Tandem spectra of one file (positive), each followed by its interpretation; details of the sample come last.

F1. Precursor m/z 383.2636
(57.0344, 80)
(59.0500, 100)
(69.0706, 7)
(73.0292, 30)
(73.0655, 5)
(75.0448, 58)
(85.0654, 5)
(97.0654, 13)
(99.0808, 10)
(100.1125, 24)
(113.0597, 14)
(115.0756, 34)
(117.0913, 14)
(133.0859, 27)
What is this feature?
Likely formula C18H38O8 ([M+H]+, ion C18H39O8+). Confidence 0.85. RT = 5.3 min.
Peak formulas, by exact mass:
- 57.0344 C3H5O+
- 59.0500 C3H7O+
- 69.0706 C5H9+
- 73.0292 C3H5O2+
- 73.0655 C4H9O+
- 75.0448 C3H7O2+
- 85.0654 C5H9O+
- 97.0654 C6H9O+
- 99.0808 C6H11O+
- 113.0597 C6H9O2+
- 115.0756 C6H11O2+
- 117.0913 C6H13O2+
- 133.0859 C6H13O3+

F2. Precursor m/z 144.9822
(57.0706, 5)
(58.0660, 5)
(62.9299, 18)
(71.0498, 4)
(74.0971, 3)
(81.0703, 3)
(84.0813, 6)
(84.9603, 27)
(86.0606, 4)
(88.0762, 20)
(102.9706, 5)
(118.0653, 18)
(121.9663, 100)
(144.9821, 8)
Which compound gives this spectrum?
Likely iron adduct ion: FeC3H7NO2+. Confidence 0.97. RT = 5.4 min

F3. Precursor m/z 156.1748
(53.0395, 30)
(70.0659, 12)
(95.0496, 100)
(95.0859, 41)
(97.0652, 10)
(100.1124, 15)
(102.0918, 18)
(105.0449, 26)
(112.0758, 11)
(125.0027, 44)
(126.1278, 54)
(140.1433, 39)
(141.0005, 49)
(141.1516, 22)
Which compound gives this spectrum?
Ion formula probably C10H22N+. Much of the strong signal is not assigned to this ion. RT = 5.3 min

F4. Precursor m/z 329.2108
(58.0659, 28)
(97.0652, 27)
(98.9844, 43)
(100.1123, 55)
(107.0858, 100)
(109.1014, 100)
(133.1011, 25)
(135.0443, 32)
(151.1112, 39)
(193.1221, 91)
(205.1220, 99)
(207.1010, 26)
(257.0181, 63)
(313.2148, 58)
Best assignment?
Likely formula C21H28O3 ([M+H]+, ion C21H29O3+). Confidence 0.73. RT = 5.4 min.
Peak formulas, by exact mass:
- 97.0652 C6H9O+
- 107.0858 C8H11+
- 109.1014 C8H13+
- 133.1011 C10H13+
- 135.0443 C8H7O2+
- 151.1112 C10H15O+
- 193.1221 C12H17O2+
- 205.1220 C13H17O2+
- 207.1010 C12H15O3+

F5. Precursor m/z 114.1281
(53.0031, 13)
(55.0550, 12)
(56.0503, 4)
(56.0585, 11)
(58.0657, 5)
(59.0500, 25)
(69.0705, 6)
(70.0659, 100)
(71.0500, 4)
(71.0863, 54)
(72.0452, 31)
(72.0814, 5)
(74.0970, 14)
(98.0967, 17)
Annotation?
Ion formula probably C7H16N+. Confidence 0.67. RT = 5.1 min.
Peak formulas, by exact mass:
- 55.0550 C4H7+ loss of C3H9N
- 56.0503 C3H6N+ loss of C4H10
- 58.0657 C3H8N+ loss of C4H8
- 69.0705 C5H9+ loss of C2H7N
- 70.0659 C4H8N+ loss of C3H8
- 71.0863 C5H11+ loss of C2H5N
- 72.0814 C4H10N+ loss of C3H6
- 74.0970 C4H12N+ loss of C3H4
- 98.0967 C6H12N+ loss of CH4

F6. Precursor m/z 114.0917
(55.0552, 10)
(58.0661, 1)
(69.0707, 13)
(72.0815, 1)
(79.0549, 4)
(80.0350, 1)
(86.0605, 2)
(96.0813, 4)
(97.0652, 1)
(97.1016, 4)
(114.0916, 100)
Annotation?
Ion formula probably C6H12NO+. The call may need more than this one scan. Confidence 0.67. RT = 5.1 min.
Peak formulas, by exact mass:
- 55.0552 C4H7+ loss of C2H5NO
- 58.0661 C3H8N+ loss of C3H4O
- 69.0707 C5H9+ loss of CH3NO
- 72.0815 C4H10N+ loss of C2H2O
- 79.0549 C6H7+ loss of H2O + NH3
- 86.0605 C4H8NO+ loss of C2H4
- 96.0813 C6H10N+ loss of H2O
- 97.0652 C6H9O+ loss of NH3
- 114.0916 C6H12NO+ precursor
Structure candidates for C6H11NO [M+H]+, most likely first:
- Caprolactam, OC1=NCCCCC1 50%
- other 50%

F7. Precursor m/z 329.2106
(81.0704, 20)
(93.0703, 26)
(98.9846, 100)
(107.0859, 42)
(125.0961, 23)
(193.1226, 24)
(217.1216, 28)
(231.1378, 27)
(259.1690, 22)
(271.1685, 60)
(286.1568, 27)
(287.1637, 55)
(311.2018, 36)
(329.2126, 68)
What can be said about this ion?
Likely formula C21H28O3 ([M+H]+, ion C21H29O3+). Likely class: Benzopyrans. Confidence 0.82. RT = 5.1 min.
Peak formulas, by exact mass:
- 81.0704 C6H9+
- 93.0703 C7H9+
- 107.0859 C8H11+
- 125.0961 C8H13O+
- 193.1226 C12H17O2+
- 217.1216 C14H17O2+
- 231.1378 C15H19O2+ loss of C6H10O
- 259.1690 C17H23O2+ loss of C4H6O
- 271.1685 C18H23O2+ loss of C3H6O
- 286.1568 C18H22O3+•
- 287.1637 C18H23O3+ loss of C3H6
- 329.2126 C21H29O3+ precursor
Structure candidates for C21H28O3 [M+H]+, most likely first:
- CCCCCc1cc(O)c2c(c1)OC(C)(C)C1=C2C(=O)C(C)CC1 8%
- CCCCCc1cc(O)c2c(c1)OC(C)(C)C1=C2CC(C)CC1=O 8%
- other 84%

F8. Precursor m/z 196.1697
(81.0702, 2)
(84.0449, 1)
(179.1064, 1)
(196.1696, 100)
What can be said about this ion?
Likely formula C12H21NO ([M+H]+, ion C12H22NO+). Confidence 0.74. RT = 5.1 min.
Peak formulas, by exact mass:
- 81.0702 C6H9+
- 84.0449 C4H6NO+
- 196.1696 C12H22NO+ precursor

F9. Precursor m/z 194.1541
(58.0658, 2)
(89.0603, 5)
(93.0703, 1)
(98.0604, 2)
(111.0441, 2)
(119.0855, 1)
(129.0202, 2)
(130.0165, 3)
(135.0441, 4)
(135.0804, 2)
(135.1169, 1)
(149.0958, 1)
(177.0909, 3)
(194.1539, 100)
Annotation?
Ion formula probably C12H20NO+. The call may need more than this one scan. RT = 5.0 min

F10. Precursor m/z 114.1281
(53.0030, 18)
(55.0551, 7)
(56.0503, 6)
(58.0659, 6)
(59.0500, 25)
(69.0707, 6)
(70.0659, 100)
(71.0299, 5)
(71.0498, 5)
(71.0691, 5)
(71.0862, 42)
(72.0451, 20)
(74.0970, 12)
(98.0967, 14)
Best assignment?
Ion formula probably C7H16N+. Confidence 0.67. RT = 5.3 min.
Peak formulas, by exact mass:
- 55.0551 C4H7+ loss of C3H9N
- 56.0503 C3H6N+ loss of C4H10
- 58.0659 C3H8N+ loss of C4H8
- 69.0707 C5H9+ loss of C2H7N
- 70.0659 C4H8N+ loss of C3H8
- 71.0862 C5H11+ loss of C2H5N
- 74.0970 C4H12N+ loss of C3H4
- 98.0967 C6H12N+ loss of CH4

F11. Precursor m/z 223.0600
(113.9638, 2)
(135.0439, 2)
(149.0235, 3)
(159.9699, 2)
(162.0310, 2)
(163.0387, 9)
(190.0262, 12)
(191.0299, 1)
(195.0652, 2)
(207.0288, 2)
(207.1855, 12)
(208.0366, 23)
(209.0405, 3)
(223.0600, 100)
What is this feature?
Tentatively Isofraxidin, COc1cc2ccc(=O)oc2c(OC)c1O or a related isomer (C11H10O5, [M+H]+). Confidence 0.55. RT = 5.2 min.
Peak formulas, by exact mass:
- 135.0439 C8H7O2+ loss of C3H4O3
- 149.0235 C8H5O3+ loss of C3H6O2
- 163.0387 C9H7O3+ loss of C2H4O2
- 190.0262 C10H6O4+•
- 195.0652 C10H11O4+ loss of CO
- 207.0288 C10H7O5+ loss of CH4
- 208.0366 C10H8O5+•
- 223.0600 C11H11O5+ precursor

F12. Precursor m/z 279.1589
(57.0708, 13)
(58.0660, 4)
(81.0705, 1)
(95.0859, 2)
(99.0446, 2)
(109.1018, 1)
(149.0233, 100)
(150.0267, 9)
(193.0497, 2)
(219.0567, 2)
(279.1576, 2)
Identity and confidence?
Likely formula C16H22O4 ([M+H]+, ion C16H23O4+). Confidence 0.99. RT = 5.4 min.
Peak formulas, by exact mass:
- 57.0708 C4H9+
- 149.0233 C8H5O3+
- 279.1576 C16H23O4+ precursor
Structure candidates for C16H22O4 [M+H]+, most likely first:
- Dibutyl phthalate, CCCCOC(=O)c1ccccc1C(=O)OCCCC 30%
- Diisobutyl phthalate, CC(C)COC(=O)c1ccccc1C(=O)OCC(C)C 8%
- other 62%

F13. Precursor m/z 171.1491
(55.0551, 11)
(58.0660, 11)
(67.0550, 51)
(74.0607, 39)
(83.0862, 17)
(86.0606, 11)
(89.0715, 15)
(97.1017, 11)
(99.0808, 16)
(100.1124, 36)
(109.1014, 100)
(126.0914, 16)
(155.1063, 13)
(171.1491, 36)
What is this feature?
Likely formula C9H18N2O ([M+H]+, ion C9H19N2O+). Confidence 0.84. RT = 5.4 min.
Peak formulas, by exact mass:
- 55.0551 C4H7+
- 58.0660 C3H8N+
- 67.0550 C5H7+
- 74.0607 C3H8NO+ loss of C6H11N
- 83.0862 C6H11+ loss of C3H8N2O
- 86.0606 C4H8NO+ loss of C5H11N
- 89.0715 C3H9N2O+ loss of C6H10
- 97.1017 C7H13+ loss of C2H6N2O
- 99.0808 C6H11O+ loss of C3H8N2
- 100.1124 C6H14N+ loss of C3H5NO
- 109.1014 C8H13+ loss of CH6N2O
- 126.0914 C7H12NO+ loss of C2H7N
- 171.1491 C9H19N2O+ precursor

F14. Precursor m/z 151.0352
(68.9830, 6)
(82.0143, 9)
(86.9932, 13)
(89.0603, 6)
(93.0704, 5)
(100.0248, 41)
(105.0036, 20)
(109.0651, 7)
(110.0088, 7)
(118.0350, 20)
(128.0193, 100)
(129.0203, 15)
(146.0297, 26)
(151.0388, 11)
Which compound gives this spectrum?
Likely magnesium adduct ion: MgC5H7N2O2+. Confidence 0.79. RT = 5.3 min

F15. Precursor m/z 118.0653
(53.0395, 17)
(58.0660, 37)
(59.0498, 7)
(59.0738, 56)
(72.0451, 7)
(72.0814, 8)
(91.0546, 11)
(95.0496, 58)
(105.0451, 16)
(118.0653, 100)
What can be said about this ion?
Ion formula probably C8H8N+. The call may need more than this one scan. RT = 5.3 min

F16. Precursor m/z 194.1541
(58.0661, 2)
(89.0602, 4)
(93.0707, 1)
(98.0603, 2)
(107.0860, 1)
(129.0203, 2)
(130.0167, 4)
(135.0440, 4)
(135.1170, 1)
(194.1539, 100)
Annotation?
Ion formula probably C12H20NO+. The call may need more than this one scan. RT = 5.2 min

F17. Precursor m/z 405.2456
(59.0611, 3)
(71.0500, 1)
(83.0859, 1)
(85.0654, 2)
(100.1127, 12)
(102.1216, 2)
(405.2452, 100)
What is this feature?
The ion is C18H38NaO8+. Another ion of the same compound would help confirm this. RT = 5.2 min

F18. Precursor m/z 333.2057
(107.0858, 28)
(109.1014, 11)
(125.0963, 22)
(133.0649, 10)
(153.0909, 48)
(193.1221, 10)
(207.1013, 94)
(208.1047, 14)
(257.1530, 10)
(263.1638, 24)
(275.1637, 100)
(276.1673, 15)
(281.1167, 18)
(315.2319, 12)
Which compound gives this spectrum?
Tentatively Cannabichromanon, CCCCCc1cc(O)c2c(c1)OC(C)(C)C(CCC(C)=O)C2=O or a related isomer (C20H28O4, [M+H]+). Likely class: Benzopyrans. Confidence 0.52. RT = 5.3 min.
Peak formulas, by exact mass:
- 107.0858 C8H11+
- 109.1014 C8H13+
- 125.0963 C8H13O+
- 133.0649 C9H9O+
- 153.0909 C9H13O2+
- 193.1221 C12H17O2+
- 207.1013 C12H15O3+
- 257.1530 C17H21O2+ loss of C3H8O2
- 263.1638 C16H23O3+ loss of C4H6O
- 275.1637 C17H23O3+ loss of C3H6O
Structure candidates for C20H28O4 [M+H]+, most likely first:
- Cannabichromanon, CCCCCc1cc(O)c2c(c1)OC(C)(C)C(CCC(C)=O)C2=O 47%
- other 53%

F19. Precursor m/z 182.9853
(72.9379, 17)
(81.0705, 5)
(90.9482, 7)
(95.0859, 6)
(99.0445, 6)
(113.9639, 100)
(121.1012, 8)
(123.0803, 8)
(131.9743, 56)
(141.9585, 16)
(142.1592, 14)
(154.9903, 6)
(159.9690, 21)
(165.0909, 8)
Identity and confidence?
Likely iron adduct ion: FeC5H7N2O2+. This scan alone may not settle the call. Confidence 0.92. RT = 5.1 min

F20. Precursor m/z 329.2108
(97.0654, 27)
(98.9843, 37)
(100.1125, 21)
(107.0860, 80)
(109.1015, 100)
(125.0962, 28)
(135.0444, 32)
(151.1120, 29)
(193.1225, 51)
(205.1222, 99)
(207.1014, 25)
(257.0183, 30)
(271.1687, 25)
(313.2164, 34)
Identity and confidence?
Likely formula C21H28O3 ([M+H]+, ion C21H29O3+). Confidence 0.74. RT = 5.2 min.
Peak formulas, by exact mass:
- 97.0654 C6H9O+
- 107.0860 C8H11+
- 109.1015 C8H13+
- 125.0962 C8H13O+
- 135.0444 C8H7O2+
- 151.1120 C10H15O+
- 193.1225 C12H17O2+
- 205.1222 C13H17O2+
- 207.1014 C12H15O3+
- 271.1687 C18H23O2+ loss of C3H6O

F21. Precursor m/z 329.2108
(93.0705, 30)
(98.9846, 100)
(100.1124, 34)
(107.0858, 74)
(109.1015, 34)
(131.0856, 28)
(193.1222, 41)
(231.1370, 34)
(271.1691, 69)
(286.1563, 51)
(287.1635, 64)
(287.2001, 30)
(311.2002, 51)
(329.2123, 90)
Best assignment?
Likely formula C21H28O3 ([M+H]+, ion C21H29O3+). Likely class: Benzopyrans. Confidence 0.82. RT = 5.2 min.
Peak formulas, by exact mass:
- 93.0705 C7H9+
- 107.0858 C8H11+
- 109.1015 C8H13+
- 131.0856 C10H11+
- 193.1222 C12H17O2+
- 271.1691 C18H23O2+ loss of C3H6O
- 286.1563 C18H22O3+•
- 287.1635 C18H23O3+ loss of C3H6
- 287.2001 C19H27O2+ loss of C2H2O
- 311.2002 C21H27O2+ loss of H2O
- 329.2123 C21H29O3+ precursor
Structure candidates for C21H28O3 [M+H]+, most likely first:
- CCCCCc1cc(O)c2c(c1)OC(C)(C)C1=C2C(=O)C(C)CC1 8%
- CCCCCc1cc(O)c2c(c1)OC(C)(C)C1=C2CC(C)CC1=O 8%
- other 84%

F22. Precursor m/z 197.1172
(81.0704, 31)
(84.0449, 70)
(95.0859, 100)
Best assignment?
Likely formula C11H16O3 ([M+H]+, ion C11H17O3+). Confidence 0.88. RT = 5.2 min.
Peak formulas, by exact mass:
- 81.0704 C6H9+
- 95.0859 C7H11+

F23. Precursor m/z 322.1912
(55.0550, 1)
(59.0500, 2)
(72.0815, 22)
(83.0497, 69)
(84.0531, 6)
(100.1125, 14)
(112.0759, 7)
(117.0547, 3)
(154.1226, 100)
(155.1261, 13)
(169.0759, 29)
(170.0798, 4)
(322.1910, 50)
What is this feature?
Ion formula probably C20H24N3O+. Confidence 0.83. RT = 5.2 min.
Peak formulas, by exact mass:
- 72.0815 C4H10N+
- 83.0497 C5H7O+
- 100.1125 C6H14N+
- 112.0759 C6H10NO+
- 154.1226 C9H16NO+
- 169.0759 C11H9N2+
- 322.1910 C20H24N3O+ precursor

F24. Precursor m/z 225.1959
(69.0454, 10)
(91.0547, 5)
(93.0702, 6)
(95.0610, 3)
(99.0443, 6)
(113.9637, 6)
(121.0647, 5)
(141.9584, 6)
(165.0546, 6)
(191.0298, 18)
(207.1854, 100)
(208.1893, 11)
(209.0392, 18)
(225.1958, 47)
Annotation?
Likely formula C13H24N2O ([M+H]+, ion C13H25N2O+). Confidence 0.89. RT = 5.3 min.
Peak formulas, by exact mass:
- 69.0454 C3H5N2+
- 91.0547 C7H7+
- 93.0702 C7H9+
- 121.0647 C8H9O+
- 207.1854 C13H23N2+ loss of H2O
- 225.1958 C13H25N2O+ precursor
Structure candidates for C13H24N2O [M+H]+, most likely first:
- 1-(1H-imidazol-2-yl)decan-1-ol, CCCCCCCCCC(O)c1ncc[nH]1 36%
- 1-(1H-imidazol-2-yl)decan-2-ol, CCCCCCCCC(O)Cc1ncc[nH]1 12%
- CCCCCCCCCC(O)c1cnc[nH]1 (in silico) 4%
- other 48%

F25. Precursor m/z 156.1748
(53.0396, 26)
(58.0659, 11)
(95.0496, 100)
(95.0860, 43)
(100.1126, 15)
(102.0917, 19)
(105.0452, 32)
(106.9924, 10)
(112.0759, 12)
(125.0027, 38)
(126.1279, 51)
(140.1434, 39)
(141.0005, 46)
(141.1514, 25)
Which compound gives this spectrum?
Ion formula probably C10H22N+. Much of the strong signal is not assigned to this ion. RT = 5.2 min

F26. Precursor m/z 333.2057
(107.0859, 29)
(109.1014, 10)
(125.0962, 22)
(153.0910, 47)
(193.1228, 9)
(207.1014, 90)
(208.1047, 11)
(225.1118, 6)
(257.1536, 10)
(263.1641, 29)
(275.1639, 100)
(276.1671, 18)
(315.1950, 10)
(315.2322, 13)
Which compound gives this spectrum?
Tentatively Cannabichromanon, CCCCCc1cc(O)c2c(c1)OC(C)(C)C(CCC(C)=O)C2=O or a related isomer (C20H28O4, [M+H]+). Confidence 0.52. RT = 5.1 min.
Peak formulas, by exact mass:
- 107.0859 C8H11+
- 109.1014 C8H13+
- 125.0962 C8H13O+
- 153.0910 C9H13O2+
- 193.1228 C12H17O2+
- 207.1014 C12H15O3+
- 225.1118 C12H17O4+
- 257.1536 C17H21O2+ loss of C3H8O2
- 263.1641 C16H23O3+ loss of C4H6O
- 275.1639 C17H23O3+ loss of C3H6O
- 315.1950 C20H27O3+ loss of H2O
Structure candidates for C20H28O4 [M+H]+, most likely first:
- Cannabichromanon, CCCCCc1cc(O)c2c(c1)OC(C)(C)C(CCC(C)=O)C2=O 47%
- other 53%

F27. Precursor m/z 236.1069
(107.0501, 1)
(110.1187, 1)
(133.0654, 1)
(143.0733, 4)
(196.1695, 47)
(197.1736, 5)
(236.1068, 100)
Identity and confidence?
The ion is C16H14NO+. This scan alone may not settle the call. RT = 5.3 min

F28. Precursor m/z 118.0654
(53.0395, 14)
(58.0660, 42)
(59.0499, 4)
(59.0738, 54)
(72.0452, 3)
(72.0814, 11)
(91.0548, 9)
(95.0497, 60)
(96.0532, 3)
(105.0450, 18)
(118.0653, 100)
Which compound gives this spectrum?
Ion formula probably C8H8N+. The call may need more than this one scan. RT = 5.2 min

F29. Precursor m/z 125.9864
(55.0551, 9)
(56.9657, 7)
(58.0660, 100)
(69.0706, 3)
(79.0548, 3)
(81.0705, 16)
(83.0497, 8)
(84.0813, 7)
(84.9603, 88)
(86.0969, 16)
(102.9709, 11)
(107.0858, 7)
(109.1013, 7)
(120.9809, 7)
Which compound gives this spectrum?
Formula: undetermined. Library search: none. RT = 5.3 min

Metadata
Study organism: Water
Run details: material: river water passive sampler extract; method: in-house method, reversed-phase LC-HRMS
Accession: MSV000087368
